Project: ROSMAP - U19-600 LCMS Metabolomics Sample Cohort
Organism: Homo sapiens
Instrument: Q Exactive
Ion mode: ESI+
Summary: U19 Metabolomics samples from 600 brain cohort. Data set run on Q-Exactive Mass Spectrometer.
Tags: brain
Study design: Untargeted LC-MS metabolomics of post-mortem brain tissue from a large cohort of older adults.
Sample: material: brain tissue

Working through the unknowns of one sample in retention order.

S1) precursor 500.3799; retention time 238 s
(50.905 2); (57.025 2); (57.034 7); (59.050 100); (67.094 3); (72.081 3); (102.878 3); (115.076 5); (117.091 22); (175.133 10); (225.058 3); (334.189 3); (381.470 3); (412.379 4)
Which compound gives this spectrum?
Likely PPG (8), CC(O)COC(C)COC(C)COC(C)COC(C)COC(C)COC(C)COC(C)CO (C24H50O9, [M+NH4]+).
Assigned peaks: 175.133 = C9H19O3+; 117.091 = C6H13O2+; 115.076 = C6H11O2+; 59.050 = C3H7O+; 57.034 = C3H5O+
Chance of each structure for C24H50O9 [M+NH4]+: 0.71 PPG (8), CC(O)COC(C)COC(C)COC(C)COC(C)COC(C)COC(C)COC(C)CO; 0.06 CC(O)COC(C)COC(C)COC(C)COCC(C)OCC(C)OCC(C)OCC(C)O; 0.23 not listed

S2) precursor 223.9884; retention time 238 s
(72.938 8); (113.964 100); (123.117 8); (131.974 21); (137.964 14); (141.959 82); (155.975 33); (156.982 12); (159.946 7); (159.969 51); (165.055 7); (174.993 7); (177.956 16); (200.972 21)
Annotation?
Reads as inorganic or metal-containing ion.

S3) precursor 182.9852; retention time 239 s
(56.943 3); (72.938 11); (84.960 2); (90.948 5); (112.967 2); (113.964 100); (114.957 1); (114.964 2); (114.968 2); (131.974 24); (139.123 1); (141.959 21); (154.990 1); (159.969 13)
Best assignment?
Reads as inorganic or metal-containing ion.

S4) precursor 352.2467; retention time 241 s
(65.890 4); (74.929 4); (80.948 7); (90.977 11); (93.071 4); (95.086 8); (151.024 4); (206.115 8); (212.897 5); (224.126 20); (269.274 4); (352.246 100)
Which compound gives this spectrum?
Tentative composition C18H35NNaO4+. This ion alone may not settle the call.
Assigned peaks: 352.246 = C18H35NNaO4+ (precursor); 224.126 = C10H19NNaO3+ (loss of C8H16O); 206.115 = C10H17NNaO2+ (loss of C8H18O2); 95.086 = C7H11+; 93.071 = C7H9+

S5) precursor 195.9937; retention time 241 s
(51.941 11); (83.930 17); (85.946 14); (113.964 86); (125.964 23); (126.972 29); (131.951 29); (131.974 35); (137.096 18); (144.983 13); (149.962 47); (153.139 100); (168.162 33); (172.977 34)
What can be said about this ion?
Reads as inorganic or metal-containing ion.

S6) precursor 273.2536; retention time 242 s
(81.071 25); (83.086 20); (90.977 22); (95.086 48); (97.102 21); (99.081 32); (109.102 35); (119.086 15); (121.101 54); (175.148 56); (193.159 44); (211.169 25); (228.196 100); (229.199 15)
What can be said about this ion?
Losses from the precursor: C2H7N to 228.196. By mass alone: 99.081 C6H11O+, 97.102 C7H13+, 83.086 C6H11+. Ranked ion formulas (unconfirmed): C15H33N2O2+ (69% of fragment height).

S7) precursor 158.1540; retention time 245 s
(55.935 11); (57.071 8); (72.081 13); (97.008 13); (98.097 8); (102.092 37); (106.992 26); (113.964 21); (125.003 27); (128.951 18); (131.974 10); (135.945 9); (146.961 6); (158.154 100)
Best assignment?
Composition C9H20NO+; not identified further.

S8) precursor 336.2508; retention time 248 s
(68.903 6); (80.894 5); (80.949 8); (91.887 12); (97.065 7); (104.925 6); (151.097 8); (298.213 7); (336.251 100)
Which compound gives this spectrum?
Composition C18H35NNaO3+; not identified further. This ion alone may not settle the call.

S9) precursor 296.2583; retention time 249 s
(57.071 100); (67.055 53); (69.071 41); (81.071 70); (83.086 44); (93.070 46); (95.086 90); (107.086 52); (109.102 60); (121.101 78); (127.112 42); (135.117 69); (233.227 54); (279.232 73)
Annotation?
Ion C18H34NO2+, likely [M+NH4]+ of C18H30O2; structure open.
Assigned peaks: 279.232 = C18H31O2+ (loss of NH3); 233.227 = C17H29+ (loss of CH5NO2); 135.117 = C10H15+ (loss of C8H19NO2); 127.112 = C8H15O+ (loss of C10H19NO); 121.101 = C9H13+ (loss of C9H21NO2); 109.102 = C8H13+ (loss of C10H21NO2); 107.086 = C8H11+ (loss of C10H23NO2); 95.086 = C7H11+; 93.070 = C7H9+; 83.086 = C6H11+; 81.071 = C6H9+; 69.071 = C5H9+; 67.055 = C5H7+; 57.071 = C4H9+
Chance of each structure for C18H30O2 [M+NH4]+: 0.06 3,6-dimethyl-6-octyl-4,5,7,7a-tetrahydro-1-benzofuran-2-one, CCCCCCCCC1(C)CCC2=C(C)C(=O)OC2C1; 0.94 not listed

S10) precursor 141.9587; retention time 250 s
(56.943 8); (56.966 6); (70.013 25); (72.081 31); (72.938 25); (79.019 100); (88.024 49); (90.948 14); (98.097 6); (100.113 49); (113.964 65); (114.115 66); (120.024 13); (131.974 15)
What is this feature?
Probably not a sample metabolite as such: iron adduct ion, FeC3H4NO2+. This scan alone may not settle the call.

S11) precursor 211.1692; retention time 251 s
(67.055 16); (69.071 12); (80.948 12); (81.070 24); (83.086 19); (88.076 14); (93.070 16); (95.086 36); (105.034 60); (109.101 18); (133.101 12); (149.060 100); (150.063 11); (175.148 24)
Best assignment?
Composition C13H23O2+; not identified further.

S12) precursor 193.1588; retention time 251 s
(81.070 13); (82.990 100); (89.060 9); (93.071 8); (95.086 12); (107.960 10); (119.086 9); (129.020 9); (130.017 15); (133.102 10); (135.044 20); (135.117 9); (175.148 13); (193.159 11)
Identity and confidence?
Composition C13H21O+; not identified further. This scan alone may not settle the call. Much of the strong signal is not assigned to this ion.

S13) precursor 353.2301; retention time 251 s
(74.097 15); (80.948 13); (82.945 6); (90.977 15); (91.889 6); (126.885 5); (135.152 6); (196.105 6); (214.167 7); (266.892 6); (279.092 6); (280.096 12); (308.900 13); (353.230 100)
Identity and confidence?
Composition C18H34NaO5+; not identified further. This ion alone may not settle the call.

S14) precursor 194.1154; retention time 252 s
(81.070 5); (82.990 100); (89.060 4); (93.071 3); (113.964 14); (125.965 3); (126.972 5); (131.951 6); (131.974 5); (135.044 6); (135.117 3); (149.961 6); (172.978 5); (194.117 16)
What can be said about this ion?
Reads as inorganic or metal-containing ion. This scan alone may not settle the call.

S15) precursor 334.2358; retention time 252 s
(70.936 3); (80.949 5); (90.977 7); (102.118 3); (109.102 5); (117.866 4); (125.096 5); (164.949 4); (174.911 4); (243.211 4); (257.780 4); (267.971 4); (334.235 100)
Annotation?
Tentative composition C18H33NNaO3+. This scan alone may not settle the call.
